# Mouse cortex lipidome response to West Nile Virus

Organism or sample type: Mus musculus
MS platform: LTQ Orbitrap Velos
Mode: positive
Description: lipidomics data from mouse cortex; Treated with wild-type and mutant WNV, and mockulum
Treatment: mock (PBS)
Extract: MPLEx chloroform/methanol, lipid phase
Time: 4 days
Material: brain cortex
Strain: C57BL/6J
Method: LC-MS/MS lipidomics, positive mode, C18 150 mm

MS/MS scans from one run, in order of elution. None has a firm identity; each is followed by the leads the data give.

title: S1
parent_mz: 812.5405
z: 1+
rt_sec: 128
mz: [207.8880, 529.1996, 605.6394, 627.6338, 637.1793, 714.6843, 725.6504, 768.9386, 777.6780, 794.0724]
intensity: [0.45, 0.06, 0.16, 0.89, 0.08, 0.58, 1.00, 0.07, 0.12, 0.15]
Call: Ion formula probably C44H79NO10P+. Some main peaks are unassigned, so the spectrum may be mixed.

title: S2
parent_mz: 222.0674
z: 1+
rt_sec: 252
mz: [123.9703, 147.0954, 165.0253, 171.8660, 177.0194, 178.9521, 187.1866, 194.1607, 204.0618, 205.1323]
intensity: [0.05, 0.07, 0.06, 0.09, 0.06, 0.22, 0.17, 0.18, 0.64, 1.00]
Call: The ion is C12H13ClNO+. A better scan would help confirm this. Some main peaks are unassigned, so the spectrum may be mixed.

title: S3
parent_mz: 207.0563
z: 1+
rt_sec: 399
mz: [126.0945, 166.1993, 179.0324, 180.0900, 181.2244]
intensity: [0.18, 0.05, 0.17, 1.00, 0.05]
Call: The ion is C12H12ClO+. A better scan would help confirm this. Some main peaks are unassigned, so the spectrum may be mixed.

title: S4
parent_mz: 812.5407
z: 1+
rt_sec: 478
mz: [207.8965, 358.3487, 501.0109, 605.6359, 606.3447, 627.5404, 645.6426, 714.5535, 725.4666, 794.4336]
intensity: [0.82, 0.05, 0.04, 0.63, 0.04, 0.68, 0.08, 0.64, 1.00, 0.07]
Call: Ion formula probably C44H79NO10P+.

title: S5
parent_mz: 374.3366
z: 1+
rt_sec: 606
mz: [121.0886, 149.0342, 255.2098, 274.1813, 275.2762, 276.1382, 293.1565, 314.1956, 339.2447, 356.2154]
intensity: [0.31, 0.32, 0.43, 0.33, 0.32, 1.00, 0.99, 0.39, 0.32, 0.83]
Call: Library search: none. Formula: undetermined.

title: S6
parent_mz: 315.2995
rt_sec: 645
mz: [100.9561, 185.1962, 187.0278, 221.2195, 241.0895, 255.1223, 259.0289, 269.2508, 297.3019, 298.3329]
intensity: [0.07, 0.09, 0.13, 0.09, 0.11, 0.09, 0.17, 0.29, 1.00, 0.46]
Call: Ion formula probably C18H39N2O2+. This ion alone may not settle the call. Some main peaks are unassigned, so the spectrum may be mixed.

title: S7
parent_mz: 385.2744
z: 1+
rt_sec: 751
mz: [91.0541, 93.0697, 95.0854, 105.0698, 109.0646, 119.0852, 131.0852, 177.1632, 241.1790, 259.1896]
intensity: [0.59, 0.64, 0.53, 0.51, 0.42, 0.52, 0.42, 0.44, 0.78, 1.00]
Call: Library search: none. Formula: undetermined. Small ions: 131.0852 C10H11+, 119.0852 C9H11+, 109.0646 C7H9O+, 105.0698 C8H9+, 95.0854 C7H11+, 93.0697 C7H9+, 91.0541 C7H7+. Commonly read as 91.0541 (benzyl or tropylium), though other structures fit.

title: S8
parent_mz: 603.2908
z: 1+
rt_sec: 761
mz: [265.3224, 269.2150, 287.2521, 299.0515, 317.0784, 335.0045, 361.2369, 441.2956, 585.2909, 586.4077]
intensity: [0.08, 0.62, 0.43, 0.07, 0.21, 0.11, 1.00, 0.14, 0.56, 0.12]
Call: Ion formula probably C34H44NaO8+.

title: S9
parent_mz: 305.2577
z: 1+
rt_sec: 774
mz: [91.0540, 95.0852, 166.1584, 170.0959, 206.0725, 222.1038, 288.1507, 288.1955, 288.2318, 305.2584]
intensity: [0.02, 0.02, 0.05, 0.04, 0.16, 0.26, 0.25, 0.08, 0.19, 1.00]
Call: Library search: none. Formula: undetermined. Losses from the precursor: NH3 to 288.2318. Small ions: 166.1584 C11H20N+, 95.0852 C7H11+, 91.0540 C7H7+.

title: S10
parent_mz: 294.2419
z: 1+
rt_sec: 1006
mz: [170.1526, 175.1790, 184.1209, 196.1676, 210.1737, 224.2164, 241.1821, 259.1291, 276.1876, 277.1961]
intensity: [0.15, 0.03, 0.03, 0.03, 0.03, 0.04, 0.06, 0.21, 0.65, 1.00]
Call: The ion is C18H32NO2+. A better scan would help confirm this. Some main peaks are unassigned, so the spectrum may be mixed.

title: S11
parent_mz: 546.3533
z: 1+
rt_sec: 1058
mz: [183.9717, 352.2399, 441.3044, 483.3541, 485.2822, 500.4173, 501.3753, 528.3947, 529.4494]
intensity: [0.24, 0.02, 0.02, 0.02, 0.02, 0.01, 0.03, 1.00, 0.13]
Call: The ion is C28H53NO7P+. A better scan would help confirm this. Some main peaks are unassigned, so the spectrum may be mixed.

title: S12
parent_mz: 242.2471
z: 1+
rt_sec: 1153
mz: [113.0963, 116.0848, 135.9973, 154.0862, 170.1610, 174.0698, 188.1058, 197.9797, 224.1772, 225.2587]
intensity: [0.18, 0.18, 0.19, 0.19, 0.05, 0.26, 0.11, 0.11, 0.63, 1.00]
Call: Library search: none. Formula: undetermined. Small ions: 113.0963 C7H13O+.

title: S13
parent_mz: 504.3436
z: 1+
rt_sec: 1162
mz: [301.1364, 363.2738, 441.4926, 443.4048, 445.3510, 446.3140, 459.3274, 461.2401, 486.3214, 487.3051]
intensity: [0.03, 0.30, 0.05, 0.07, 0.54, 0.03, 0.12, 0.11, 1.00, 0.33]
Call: The ion is C26H51NO6P+. A better scan would help confirm this.

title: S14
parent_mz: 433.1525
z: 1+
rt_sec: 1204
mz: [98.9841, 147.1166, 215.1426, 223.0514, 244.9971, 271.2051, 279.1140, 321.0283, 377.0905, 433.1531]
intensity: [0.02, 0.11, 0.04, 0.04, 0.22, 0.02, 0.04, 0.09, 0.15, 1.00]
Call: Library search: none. Ranked ion formulas (unconfirmed): C19H31O7P2+ (96% of fragment height). Losses from the precursor: C4H8 to 377.0905. Small ions: 147.1166 C11H15+.

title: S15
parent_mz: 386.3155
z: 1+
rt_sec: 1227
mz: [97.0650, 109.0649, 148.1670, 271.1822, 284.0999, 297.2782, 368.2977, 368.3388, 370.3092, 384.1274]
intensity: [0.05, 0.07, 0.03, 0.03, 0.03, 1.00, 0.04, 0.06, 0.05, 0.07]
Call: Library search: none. Ranked ion formulas (unconfirmed): C24H40N3O+ (41% of fragment height). Small ions: 109.0649 C7H9O+.

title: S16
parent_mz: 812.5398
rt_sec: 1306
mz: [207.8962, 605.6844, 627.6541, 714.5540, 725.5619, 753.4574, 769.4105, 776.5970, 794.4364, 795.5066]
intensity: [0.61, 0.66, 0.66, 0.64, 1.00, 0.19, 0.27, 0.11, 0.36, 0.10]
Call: Ion formula probably C42H80NNaO10P+. This ion alone may not settle the call. Some main peaks are unassigned, so the spectrum may be mixed.

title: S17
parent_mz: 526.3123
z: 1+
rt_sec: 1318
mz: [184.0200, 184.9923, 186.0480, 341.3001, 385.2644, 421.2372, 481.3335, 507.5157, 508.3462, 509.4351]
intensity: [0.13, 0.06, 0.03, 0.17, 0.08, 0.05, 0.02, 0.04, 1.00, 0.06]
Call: The ion is C24H49NO9P+. A better scan would help confirm this. Some main peaks are unassigned, so the spectrum may be mixed.

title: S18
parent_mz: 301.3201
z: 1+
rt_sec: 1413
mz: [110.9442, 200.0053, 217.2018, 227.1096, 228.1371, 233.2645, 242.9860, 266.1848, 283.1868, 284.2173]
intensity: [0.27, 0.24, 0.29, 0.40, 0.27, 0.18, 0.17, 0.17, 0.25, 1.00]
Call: Ion formula probably C18H41N2O+. This ion alone may not settle the call. Some main peaks are unassigned, so the spectrum may be mixed.

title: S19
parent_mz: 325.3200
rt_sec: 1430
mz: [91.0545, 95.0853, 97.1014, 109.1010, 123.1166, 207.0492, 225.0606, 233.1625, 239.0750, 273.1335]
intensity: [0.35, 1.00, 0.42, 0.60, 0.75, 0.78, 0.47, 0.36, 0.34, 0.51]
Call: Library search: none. Formula: undetermined. Small ions: 123.1166 C9H15+, 109.1010 C8H13+, 97.1014 C7H13+, 95.0853 C7H11+, 91.0545 C7H7+. Commonly read as 91.0545 (benzyl or tropylium), though other structures fit.

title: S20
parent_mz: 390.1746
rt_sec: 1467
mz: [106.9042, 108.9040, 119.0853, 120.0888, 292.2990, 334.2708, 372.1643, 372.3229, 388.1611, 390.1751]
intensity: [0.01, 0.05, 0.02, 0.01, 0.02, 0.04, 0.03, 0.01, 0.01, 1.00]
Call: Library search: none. Formula: undetermined. Losses from the precursor: H2O to 372.1643. Small ions: 119.0853 C9H11+.

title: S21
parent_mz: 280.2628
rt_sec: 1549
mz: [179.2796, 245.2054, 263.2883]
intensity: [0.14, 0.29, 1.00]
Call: The ion is C18H34NO+. A better scan would help confirm this. Some main peaks are unassigned, so the spectrum may be mixed.

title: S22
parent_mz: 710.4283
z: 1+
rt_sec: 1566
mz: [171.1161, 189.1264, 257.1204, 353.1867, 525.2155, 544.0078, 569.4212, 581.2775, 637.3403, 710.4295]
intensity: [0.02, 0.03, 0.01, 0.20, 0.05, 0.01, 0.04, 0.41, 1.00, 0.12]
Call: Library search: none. Ranked ion formulas (unconfirmed): C38H66NO7P2+ (88% of fragment height).

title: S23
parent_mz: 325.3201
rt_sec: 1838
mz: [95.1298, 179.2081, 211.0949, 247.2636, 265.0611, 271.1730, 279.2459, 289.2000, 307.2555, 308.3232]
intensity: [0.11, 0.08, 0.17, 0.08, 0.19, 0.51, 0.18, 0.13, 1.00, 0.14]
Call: Ion formula probably C20H41N2O+. This ion alone may not settle the call. Some main peaks are unassigned, so the spectrum may be mixed.

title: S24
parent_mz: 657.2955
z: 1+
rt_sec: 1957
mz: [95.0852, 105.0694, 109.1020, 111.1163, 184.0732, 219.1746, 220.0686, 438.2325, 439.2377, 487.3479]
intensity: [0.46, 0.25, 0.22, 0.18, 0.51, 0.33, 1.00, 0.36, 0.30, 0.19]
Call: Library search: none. Formula: undetermined. Small ions: 111.1163 C8H15+, 105.0694 C8H9+, 95.0852 C7H11+.

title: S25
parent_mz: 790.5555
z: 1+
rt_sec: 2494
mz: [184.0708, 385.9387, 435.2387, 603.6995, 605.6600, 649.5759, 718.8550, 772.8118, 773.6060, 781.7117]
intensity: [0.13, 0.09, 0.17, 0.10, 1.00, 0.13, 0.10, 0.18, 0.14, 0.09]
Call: Ion formula probably C42H81NO10P+.

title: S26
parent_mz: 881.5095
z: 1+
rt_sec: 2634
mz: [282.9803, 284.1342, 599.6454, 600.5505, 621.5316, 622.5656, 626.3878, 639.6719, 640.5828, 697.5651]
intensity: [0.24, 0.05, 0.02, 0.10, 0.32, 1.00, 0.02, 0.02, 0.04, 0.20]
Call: C45H79NaO13P+; most likely C45H79O13P as [M+Na]+. No structure assigned. A better scan would help confirm this.

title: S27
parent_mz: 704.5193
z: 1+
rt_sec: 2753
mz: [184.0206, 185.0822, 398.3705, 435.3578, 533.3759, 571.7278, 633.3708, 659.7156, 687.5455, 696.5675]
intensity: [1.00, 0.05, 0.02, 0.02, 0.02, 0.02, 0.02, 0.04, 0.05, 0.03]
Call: Ion formula probably C38H75NO8P+.

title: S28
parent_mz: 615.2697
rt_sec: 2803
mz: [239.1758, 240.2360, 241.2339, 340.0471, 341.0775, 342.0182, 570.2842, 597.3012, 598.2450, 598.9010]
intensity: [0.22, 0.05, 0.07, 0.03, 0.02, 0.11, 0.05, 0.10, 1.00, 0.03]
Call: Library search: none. Ranked ion formulas (unconfirmed): C23H43N4O15+ (62% of fragment height). Losses from the precursor: NH3 to 598.2450.

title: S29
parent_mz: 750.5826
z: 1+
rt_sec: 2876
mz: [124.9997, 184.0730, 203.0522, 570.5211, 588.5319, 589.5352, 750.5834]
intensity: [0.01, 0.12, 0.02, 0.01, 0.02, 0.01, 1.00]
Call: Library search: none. Ranked ion formulas (unconfirmed): C42H81NNaO8+ (91% of fragment height). Losses from the precursor: C6H10O5 to 588.5319.

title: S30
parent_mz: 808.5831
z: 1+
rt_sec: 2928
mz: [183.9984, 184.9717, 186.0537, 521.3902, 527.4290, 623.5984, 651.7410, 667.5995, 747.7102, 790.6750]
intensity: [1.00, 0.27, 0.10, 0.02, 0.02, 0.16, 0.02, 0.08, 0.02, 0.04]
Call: Ion formula probably C46H83NO8P+.
